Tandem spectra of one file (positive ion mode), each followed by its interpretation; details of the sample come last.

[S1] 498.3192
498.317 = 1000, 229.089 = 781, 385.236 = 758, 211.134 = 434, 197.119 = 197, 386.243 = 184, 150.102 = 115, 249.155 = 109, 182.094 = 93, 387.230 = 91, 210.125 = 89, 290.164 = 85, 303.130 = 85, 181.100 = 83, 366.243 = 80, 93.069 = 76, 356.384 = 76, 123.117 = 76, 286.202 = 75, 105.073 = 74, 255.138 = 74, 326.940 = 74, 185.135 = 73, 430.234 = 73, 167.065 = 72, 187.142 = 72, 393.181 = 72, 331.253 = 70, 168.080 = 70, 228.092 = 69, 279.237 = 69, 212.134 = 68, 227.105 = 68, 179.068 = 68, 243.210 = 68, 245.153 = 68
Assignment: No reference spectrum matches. No formula scored well. Low-mass fragments fit 150.102 C8H12N3+, 123.117 C9H15+, 93.069 C7H9+. Elutes at 372 s.

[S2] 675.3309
541.341 = 1000, 188.070 = 714 C11H10NO2+, 337.252 = 666 C24H33O+, 205.095 = 437, 542.341 = 360 C33H50O4S+•, 338.261 = 200, 361.165 = 190 C23H23NO3+•, 319.242 = 179 C24H31+, 211.140 = 176, 559.344 = 176 C33H51O5S+ (loss of C2N2O4), 197.120 = 135 C14H15N+•, 206.100 = 127, 183.103 = 126 C13H13N+•, 227.143 = 115 C16H19O+, 576.298 = 110 C31H46NO7S+ (loss of C4H5NO2), 295.238 = 104 C17H31N2O2+, 241.188 = 100, 594.308 = 91 C31H48NO8S+ (loss of C4H3NO), 560.349 = 81, 320.245 = 81, 227.175 = 79 C12H23N2O2+, 228.142 = 78 C12H22NOS+, 189.072 = 75, 295.200 = 74 C16H27N2O3+, 241.133 = 72 C15H17N2O+, 255.178 = 70 C15H27OS+, 158.101 = 69, 267.148 = 69 C17H19N2O+, 458.147 = 69 C20H28NO9S+, 189.128 = 65, 396.657 = 65, 239.140 = 57, 268.176 = 56, 495.342 = 56 C27H47N2O6+ (loss of C8H4O3S), 133.099 = 55, 199.146 = 54
Assignment: Tentative composition C35H51N2O9S+. (p = 0.52). Elutes at 304 s.

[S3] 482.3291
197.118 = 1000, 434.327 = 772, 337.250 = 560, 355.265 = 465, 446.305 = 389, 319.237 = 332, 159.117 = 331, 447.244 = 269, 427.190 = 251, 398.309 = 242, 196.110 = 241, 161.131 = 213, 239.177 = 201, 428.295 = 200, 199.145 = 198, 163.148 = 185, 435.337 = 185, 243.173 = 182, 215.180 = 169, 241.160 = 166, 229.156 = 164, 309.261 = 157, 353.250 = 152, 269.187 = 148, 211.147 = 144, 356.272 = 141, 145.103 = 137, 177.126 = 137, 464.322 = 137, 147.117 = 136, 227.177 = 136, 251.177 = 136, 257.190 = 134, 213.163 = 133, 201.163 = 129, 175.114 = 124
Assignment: The ion is C27H48NO4S+. This scan alone may not settle the call. Elutes at 311 s.

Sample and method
Organism: Mus musculus
Mass spectrometer: impact
Study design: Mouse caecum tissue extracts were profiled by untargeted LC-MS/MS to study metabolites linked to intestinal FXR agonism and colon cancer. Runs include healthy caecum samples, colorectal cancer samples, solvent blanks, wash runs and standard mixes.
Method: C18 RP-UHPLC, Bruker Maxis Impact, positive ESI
Extract: methanol-water (1:1)
Material: caecum tissue
Health: healthy
Data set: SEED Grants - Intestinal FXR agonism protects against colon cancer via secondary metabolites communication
